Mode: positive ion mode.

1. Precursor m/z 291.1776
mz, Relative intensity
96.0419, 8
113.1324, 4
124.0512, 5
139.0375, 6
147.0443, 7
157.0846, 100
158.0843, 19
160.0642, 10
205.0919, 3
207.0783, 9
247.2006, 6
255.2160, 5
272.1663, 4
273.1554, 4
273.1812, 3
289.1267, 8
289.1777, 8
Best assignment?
Ranked ion formulas (unconfirmed): C14H27O6+ 0.11. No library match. Retention 0.9 min.

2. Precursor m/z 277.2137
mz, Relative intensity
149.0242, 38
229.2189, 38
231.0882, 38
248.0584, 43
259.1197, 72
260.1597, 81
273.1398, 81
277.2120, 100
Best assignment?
Composition C16H30NaO2+; not identified further. Another ion of the same compound would help confirm this. Some main peaks are unassigned, so the spectrum may be mixed. Retention 2.3 min.

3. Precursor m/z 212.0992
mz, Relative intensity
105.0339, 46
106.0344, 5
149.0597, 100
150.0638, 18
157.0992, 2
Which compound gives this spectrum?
Likely 2-(2-Hydroxyethoxy)ethyl benzoate, O=C(OCCOCCO)c1ccccc1 (C11H14O4, [M+H]+). Likely class: Benzene and substituted derivatives. What was isolated is the M+1 isotope of that ion. (p = 0.71). Retention 3.3 min.

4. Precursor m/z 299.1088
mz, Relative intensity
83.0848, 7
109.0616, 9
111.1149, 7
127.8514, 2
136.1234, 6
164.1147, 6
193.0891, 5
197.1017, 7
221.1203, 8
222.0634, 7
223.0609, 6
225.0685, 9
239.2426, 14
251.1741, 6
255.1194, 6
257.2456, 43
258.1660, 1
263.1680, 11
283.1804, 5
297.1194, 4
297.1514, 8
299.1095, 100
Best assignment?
Composition C12H20NaO7+; not identified further. Another ion of the same compound would help confirm this. Retention 3.8 min.

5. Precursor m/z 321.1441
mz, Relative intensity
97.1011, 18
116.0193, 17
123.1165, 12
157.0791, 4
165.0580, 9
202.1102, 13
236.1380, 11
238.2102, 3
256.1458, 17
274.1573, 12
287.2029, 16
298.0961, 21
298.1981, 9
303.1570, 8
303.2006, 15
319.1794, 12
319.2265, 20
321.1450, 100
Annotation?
Fragments with one fitting formula: 123.1165 C9H15+, 97.1011 C7H13+. No formula scored well. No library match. Retention 5.5 min.

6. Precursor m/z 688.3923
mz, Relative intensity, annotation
87.0437, 4, C4H7O2+
127.0780, 4, 
143.1026, 3, 
159.1052, 5, 
163.9987, 4, 
207.1455, 6, 
213.1762, 3, 
325.2289, 3, 
331.2193, 3, 
335.2199, 3, 
353.2643, 3, 
360.1968, 3, 
361.2448, 3, 
363.2390, 3, 
401.2945, 3, 
420.2426, 4, 
467.3232, 4, 
501.3093, 3, 
591.4112, 100, C29H60NaO10+ loss of H3NO3S
592.4193, 26, 
593.3950, 5, 
600.3975, 3, 
605.4310, 3, 
606.4340, 3, 
620.0492, 5, 
671.3721, 3, 
671.4120, 4, 
685.4419, 4, 
What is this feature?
Ion formula probably C29H63NNaO13S+. Another ion of the same compound would help confirm this. (p = 0.64). Retention 5.8 min.

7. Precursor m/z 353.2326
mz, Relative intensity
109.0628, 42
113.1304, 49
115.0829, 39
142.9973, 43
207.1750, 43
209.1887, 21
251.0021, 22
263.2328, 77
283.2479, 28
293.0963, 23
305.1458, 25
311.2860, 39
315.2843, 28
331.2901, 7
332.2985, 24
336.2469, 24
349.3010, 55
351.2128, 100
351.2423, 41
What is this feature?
Precursor loses C6H10O4 to 207.1750. Fragments with one fitting formula: 142.9973 C5H3O5+. No formula scored well. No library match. Retention 6.8 min.

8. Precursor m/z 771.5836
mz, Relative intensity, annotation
89.0564, 10, 
99.0476, 9, 
113.0582, 9, C6H9O2+
113.1310, 10, C8H17+
115.0781, 9, 
125.1354, 8, 
133.0846, 40, C6H13O3+
156.1876, 8, 
162.1197, 7, 
177.1102, 75, 
200.0112, 8, 
206.1416, 7, 
253.1920, 8, 
263.0597, 9, C6H15O11+
265.1628, 21, C12H25O6+
283.1666, 11, C19H23O2+
309.1844, 9, C21H25O2+
313.3122, 37, C20H41O2+
315.3141, 9, 
327.1966, 21, C21H27O3+
353.2170, 12, C16H33O8+
357.3337, 21, C22H45O3+
397.2390, 18, C25H33O4+
401.3586, 10, C24H49O4+
441.3084, 7, C21H45O9+
449.2758, 9, 
507.4103, 12, 
771.5823, 100, C40H83O13+ precursor
Best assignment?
Ion formula probably C40H83O13+. (p = 0.58). Retention 7.9 min.
Ranked candidates for C40H82O13 [M+H]+: CCCCCCCCCCCCCCCCOCCOCCOCCOCCOCCOCCOCCOCCOCCOCCOCCOCCO: 0.29; CCCCCCCCC(CCCCCC)COCCOCCOCCOCCOCCOCCOCCOCCOCCOCCOCCOCCO: 0.04; CCCCCCCCCCCCC(CC)COCCOCCOCCOCCOCCOCCOCCOCCOCCOCCOCCOCCO: 0.03; CCCCCCCCOCCOCCOCCOCCOCCOCCOCCOCCOCCOCCOCCOCCOCCCCCCCC: 0.03; none of these: 0.61

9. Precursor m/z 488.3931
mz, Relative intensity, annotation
109.0989, 3, 
123.0859, 10, 
126.0590, 10, 
137.0897, 9, 
177.1056, 9, 
201.1543, 6, 
213.1249, 7, 
233.1493, 8, 
261.1825, 6, C17H25O2+
327.2504, 100, C19H35O4+
328.2579, 23, 
329.2625, 6, 
343.2288, 8, 
427.3722, 6, 
431.3018, 7, 
485.3568, 6, 
What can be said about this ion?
Ion formula probably C27H54NO6+. Retention 8.9 min.

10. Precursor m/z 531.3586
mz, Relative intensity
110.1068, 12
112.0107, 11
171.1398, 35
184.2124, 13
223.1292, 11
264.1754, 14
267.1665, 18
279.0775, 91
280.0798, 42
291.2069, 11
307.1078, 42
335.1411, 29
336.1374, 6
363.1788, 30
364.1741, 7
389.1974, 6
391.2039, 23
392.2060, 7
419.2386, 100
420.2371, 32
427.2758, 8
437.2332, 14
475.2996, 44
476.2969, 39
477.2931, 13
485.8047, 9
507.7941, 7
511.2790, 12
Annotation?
Ion formula probably C32H52O4P+. A better scan would help confirm this. Retention 9.3 min.

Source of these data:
Organism: Homo sapiens
Instrument: maXis
Preparation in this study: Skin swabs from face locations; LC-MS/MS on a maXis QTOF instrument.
Time: day 14, 84 hours after use
Treatment: Colgate facial cleanser
Material: facial skin swab
Title: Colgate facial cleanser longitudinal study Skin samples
Tags: Facial cleanser, skin, temporal
MassIVE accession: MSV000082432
